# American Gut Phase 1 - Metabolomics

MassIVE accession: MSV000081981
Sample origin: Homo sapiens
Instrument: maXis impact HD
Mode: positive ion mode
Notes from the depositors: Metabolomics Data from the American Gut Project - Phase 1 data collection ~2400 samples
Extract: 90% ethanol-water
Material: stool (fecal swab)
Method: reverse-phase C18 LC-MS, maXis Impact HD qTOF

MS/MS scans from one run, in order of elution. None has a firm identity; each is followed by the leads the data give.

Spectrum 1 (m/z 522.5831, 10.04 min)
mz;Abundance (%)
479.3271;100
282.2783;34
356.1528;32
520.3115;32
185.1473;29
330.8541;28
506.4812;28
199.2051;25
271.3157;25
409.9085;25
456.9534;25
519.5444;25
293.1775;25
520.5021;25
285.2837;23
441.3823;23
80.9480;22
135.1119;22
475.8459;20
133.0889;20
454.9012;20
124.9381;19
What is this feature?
Small ions: 135.1119 C5H15N2O2+.

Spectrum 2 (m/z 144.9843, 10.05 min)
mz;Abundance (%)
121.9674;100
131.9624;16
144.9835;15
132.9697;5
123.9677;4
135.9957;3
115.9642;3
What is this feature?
Likely inorganic or metal-containing ion. This scan alone may not settle the call.

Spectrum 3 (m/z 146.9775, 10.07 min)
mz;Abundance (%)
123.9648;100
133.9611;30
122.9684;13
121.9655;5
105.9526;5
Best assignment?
Likely inorganic or metal-containing ion.

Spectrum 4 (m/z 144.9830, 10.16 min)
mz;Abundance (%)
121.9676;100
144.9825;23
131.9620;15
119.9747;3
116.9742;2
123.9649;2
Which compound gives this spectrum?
Likely inorganic or metal-containing ion.

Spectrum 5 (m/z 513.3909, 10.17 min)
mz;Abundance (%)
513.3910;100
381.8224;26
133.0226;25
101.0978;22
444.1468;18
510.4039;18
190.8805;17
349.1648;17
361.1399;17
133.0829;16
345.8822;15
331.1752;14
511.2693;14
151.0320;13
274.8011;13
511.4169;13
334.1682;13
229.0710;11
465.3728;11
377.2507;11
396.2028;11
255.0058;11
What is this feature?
Tentative composition C33H53O4+. This scan alone may not settle the call. Much of the strong signal is not assigned to this ion.

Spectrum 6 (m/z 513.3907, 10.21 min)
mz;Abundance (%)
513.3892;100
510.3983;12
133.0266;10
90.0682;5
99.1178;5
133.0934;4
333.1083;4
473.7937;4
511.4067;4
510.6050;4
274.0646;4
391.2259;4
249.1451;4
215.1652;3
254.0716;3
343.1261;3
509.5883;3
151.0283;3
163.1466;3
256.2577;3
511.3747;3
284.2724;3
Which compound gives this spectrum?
Tentative composition C33H53O4+. This scan alone may not settle the call.

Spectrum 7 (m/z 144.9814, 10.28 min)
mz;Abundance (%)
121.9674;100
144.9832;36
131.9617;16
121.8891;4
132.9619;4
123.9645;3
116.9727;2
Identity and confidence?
Likely inorganic or metal-containing ion.

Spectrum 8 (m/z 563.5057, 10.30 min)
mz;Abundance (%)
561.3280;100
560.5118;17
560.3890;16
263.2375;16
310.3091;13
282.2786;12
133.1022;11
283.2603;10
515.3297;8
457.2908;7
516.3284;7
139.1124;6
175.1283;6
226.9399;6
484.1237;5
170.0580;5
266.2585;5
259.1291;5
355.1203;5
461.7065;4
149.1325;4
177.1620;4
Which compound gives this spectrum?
Composition C36H67O4+; not identified further. This scan alone may not settle the call. Much of the strong signal is not assigned to this ion.

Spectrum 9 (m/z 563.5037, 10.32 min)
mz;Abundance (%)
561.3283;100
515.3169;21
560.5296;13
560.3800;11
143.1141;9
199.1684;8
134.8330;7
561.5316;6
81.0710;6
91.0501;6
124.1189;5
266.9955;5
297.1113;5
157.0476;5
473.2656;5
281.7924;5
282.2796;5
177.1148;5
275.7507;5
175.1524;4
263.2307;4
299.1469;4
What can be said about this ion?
Composition C36H67O4+; not identified further. This scan alone may not settle the call. Much of the strong signal is not assigned to this ion.

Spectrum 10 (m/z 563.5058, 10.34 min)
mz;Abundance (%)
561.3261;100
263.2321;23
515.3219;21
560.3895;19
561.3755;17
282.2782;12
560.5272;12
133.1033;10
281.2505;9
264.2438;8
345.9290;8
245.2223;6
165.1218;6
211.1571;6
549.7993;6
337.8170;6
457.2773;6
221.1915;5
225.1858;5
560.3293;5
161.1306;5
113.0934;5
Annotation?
Composition C36H67O4+; not identified further. This scan alone may not settle the call. Much of the strong signal is not assigned to this ion.

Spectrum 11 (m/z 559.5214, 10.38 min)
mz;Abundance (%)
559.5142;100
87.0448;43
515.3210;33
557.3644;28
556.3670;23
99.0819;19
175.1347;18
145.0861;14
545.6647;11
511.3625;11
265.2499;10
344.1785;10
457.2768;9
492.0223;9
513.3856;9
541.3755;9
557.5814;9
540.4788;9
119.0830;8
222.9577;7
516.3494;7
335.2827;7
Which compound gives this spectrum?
Small ions: 145.0861 C7H13O3+, 87.0448 C4H7O2+.

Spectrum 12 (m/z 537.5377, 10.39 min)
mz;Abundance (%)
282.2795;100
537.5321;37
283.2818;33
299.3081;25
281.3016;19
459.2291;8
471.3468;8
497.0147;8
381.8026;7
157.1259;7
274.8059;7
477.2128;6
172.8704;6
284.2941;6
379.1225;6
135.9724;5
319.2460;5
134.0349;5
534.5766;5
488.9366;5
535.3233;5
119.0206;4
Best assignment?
[M+H]+ of C34H68N2O2; a weak lead is N-[2-(hexadecanoylamino)ethyl]hexadecanamide, CCCCCCCCCCCCCCCC(=O)NCCNC(=O)CCCCCCCCCCCCCCC or something close to it. Class: Fatty Acyls. This scan alone may not settle the call.
Ranked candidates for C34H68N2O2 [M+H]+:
  N-[2-(hexadecanoylamino)ethyl]hexadecanamide, CCCCCCCCCCCCCCCC(=O)NCCNC(=O)CCCCCCCCCCCCCCC 59%
  something else 41%
Peaks:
  282.2795 C18H36NO+
  284.2941 C18H38NO+
  537.5321 C34H69N2O2+ precursor

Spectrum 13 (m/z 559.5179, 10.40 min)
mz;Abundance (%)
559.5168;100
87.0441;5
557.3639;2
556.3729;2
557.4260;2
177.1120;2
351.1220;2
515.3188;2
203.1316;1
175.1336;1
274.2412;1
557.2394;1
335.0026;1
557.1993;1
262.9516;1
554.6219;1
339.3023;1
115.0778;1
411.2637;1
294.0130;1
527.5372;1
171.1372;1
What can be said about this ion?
Tentative composition C34H68N2NaO2+. This ion alone may not settle the call.

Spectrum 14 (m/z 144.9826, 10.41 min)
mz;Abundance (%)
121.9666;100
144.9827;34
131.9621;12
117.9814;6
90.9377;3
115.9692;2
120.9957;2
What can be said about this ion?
Likely inorganic or metal-containing ion.

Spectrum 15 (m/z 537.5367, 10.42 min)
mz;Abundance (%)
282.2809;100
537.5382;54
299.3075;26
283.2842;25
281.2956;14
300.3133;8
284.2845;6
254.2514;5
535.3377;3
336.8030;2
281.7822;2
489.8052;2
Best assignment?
Composition C34H69N2O2+; not identified further. This scan alone may not settle the call.

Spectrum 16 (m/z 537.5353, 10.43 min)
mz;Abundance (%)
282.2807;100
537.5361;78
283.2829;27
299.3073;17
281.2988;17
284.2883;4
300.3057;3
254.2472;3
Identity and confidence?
Composition C34H69N2O2+; not identified further. This scan alone may not settle the call.

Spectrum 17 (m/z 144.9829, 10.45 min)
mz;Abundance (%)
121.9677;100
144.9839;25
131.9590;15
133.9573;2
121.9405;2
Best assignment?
Likely inorganic or metal-containing ion.
